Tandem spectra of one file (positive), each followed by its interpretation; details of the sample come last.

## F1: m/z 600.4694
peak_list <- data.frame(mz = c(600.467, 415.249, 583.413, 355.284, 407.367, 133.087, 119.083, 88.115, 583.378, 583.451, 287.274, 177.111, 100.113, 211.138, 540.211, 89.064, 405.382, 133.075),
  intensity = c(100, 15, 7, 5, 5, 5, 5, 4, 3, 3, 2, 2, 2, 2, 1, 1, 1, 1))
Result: Tentative composition C30H66NO10+. This scan alone may not settle the call. Eluted at 228 s.

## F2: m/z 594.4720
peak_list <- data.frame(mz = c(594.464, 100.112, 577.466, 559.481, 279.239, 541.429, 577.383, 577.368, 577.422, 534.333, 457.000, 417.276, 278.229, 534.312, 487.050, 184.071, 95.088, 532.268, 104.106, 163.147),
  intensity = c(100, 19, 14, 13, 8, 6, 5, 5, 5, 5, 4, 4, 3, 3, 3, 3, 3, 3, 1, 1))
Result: Low-mass fragments fit 104.106 C5H14NO+, 100.112 C6H14N+. Formula: undetermined. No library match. Eluted at 230 s.

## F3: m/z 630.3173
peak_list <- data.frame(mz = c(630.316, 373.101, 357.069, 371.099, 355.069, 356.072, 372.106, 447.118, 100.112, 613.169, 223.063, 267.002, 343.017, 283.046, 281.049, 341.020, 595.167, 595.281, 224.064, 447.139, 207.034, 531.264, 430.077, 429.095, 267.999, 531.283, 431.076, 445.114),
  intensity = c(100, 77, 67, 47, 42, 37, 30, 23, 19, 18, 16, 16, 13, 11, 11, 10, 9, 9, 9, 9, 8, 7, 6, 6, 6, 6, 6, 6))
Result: Mass differences fit H2O + NH3 to 595.281. Low-mass fragments fit 100.112 C6H14N+. Formula: undetermined. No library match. Eluted at 230 s.

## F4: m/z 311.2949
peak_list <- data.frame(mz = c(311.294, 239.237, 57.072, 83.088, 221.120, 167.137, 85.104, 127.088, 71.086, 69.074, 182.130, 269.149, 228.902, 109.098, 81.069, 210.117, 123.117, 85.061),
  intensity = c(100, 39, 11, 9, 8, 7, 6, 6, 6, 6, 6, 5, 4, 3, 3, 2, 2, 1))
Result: Ion C20H39O2+, likely [M+H]+ of C20H38O2; structure open. Eluted at 231 s.

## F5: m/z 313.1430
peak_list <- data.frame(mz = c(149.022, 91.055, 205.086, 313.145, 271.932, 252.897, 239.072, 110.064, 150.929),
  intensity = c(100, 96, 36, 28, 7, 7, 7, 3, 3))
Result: Likely Benzyl butyl phthalate, CCCCOC(=O)c1ccccc1C(=O)OCc1ccccc1 or a close isomer (C19H20O4, [M+H]+). Class: Benzene and substituted derivatives. Eluted at 231 s.
Peaks:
91.055 = C7H7+
149.022 = C8H5O3+
205.086 = C12H13O3+
313.145 = C19H21O4+ (precursor)
Possible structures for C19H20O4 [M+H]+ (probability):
Benzyl butyl phthalate, CCCCOC(=O)c1ccccc1C(=O)OCc1ccccc1: 0.45
other: 0.55

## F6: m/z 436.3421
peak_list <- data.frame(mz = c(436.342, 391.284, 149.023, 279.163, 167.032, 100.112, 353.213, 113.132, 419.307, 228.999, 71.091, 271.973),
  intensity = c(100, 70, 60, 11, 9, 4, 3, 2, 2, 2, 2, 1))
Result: Tentative composition C26H46NO4+. The call may need more than this one scan. Eluted at 232 s.
Peaks:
100.112 = C6H14N+
149.023 = C8H5O3+
391.284 = C24H39O4+ (loss of C2H7N)
436.342 = C26H46NO4+ (precursor)

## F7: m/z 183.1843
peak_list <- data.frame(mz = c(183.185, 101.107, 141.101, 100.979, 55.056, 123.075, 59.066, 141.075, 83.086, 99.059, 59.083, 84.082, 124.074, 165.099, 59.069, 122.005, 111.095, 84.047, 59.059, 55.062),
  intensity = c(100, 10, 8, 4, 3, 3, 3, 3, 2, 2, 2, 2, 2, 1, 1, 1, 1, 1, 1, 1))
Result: Tentative composition C11H23N2+. This scan alone may not settle the call. Eluted at 234 s.

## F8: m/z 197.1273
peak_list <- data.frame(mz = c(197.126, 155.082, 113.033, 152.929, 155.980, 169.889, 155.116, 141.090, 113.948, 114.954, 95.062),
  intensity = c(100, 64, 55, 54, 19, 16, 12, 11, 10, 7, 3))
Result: Mass differences fit C2H2O to 155.116, C3H6 to 155.082. Formula: undetermined. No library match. Eluted at 234 s.

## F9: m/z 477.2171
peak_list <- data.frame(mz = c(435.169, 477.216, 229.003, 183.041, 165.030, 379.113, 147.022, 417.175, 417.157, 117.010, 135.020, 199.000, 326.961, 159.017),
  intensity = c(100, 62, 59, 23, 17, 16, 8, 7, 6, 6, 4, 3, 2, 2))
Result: Tentative composition C22H39O7P2+. Eluted at 235 s.
Peaks:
165.030 = C5H10O4P+
229.003 = C5H11O6P2+
435.169 = C19H33O7P2+ (loss of C3H6)
477.216 = C22H39O7P2+ (precursor)

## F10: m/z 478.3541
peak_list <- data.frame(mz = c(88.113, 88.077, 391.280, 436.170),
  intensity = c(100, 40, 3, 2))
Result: Low-mass fragments fit 88.113 C5H14N+, 88.077 C4H10NO+. Ranked ion formulas (unconfirmed): C28H48NO5+ 0.19. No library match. Eluted at 238 s.

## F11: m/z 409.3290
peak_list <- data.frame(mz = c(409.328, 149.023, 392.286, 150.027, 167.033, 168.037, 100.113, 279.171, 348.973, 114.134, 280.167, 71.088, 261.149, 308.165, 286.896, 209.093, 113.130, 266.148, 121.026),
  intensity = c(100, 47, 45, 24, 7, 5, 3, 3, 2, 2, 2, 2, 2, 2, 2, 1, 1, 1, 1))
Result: Composition C23H46NaO4+; not identified further. This ion alone may not settle the call. Eluted at 239 s.

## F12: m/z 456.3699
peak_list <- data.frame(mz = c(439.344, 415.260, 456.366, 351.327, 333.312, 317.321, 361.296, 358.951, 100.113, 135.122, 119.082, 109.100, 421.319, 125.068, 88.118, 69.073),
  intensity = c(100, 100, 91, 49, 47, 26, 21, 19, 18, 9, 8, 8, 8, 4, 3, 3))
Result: Tentative composition C26H50NO5+. This scan alone may not settle the call. Eluted at 239 s.
Peaks:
317.321 = C23H41+
351.327 = C23H43O2+
361.296 = C20H41O5+ (loss of C6H9N)
439.344 = C26H47O5+ (loss of NH3)
456.366 = C26H50NO5+ (precursor)
Possible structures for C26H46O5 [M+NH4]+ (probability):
CCCCCCCCCCCCCCCCCC=C1CC(CO)(COC(C)=O)OC1=O: 0.25
other: 0.75

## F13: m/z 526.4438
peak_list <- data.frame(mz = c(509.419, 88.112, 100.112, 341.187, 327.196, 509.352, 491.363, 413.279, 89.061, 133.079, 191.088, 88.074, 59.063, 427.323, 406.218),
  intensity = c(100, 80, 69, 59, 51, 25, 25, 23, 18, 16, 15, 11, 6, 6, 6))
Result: Mass differences fit NH3 to 509.419. Low-mass fragments fit 100.112 C6H14N+, 88.112 C5H14N+. Ranked ion formulas (unconfirmed): C31H60NO5+ 0.37. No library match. Eluted at 240 s.

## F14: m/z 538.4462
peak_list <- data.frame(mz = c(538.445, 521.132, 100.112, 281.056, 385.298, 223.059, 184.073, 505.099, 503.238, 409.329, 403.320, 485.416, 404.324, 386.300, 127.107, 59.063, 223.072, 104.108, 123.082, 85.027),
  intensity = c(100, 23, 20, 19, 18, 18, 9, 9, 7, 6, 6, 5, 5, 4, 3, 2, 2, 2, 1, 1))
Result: Low-mass fragments fit 104.108 C5H14NO+, 100.112 C6H14N+. Formula: undetermined. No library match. Eluted at 240 s.

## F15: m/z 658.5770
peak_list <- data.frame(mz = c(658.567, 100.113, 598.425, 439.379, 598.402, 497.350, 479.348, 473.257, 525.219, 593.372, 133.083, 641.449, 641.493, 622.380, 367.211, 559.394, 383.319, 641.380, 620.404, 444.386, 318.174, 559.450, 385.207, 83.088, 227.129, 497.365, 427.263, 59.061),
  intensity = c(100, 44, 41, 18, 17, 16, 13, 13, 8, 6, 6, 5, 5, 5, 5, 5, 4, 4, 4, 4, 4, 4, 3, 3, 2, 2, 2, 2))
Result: Tentative composition C42H76NO4+. Eluted at 241 s.

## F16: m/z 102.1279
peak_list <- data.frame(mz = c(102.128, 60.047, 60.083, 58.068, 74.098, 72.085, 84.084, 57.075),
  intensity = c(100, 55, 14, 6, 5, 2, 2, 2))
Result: Tentative composition C6H16N+. Eluted at 241 s.

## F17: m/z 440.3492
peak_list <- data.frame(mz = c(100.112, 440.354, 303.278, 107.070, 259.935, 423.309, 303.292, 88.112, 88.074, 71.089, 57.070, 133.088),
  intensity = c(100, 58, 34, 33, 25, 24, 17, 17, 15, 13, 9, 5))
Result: Low-mass fragments fit 107.070 C4H11O3+, 100.112 C6H14N+, 88.112 C5H14N+, 57.070 C4H9+. Formula: undetermined. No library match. Eluted at 242 s.

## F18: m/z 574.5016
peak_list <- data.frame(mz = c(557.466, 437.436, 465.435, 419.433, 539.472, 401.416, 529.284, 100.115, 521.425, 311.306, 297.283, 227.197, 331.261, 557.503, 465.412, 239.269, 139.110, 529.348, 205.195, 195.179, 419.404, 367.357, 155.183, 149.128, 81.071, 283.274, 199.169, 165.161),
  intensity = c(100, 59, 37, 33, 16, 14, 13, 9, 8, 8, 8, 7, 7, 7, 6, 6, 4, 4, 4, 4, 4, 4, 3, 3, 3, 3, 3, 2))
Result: Tentative composition C33H68NO6+. This scan alone may not settle the call. Eluted at 243 s.

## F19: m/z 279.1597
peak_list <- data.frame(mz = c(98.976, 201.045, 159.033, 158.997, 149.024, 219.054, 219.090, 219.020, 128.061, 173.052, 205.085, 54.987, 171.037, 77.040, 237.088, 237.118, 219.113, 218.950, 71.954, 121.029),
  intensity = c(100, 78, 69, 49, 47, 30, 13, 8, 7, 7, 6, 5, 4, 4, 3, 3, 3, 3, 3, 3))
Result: Reads as calcium adduct ion (CaC10H27N2O4+). Eluted at 244 s.

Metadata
Sample origin: Homo sapiens
Sample metadata: clinical group: scleroderma, low risk of PAH; treatment: peak exercise; method: reversed-phase LC-MS, positive mode, QTOF; material: plasma
Study: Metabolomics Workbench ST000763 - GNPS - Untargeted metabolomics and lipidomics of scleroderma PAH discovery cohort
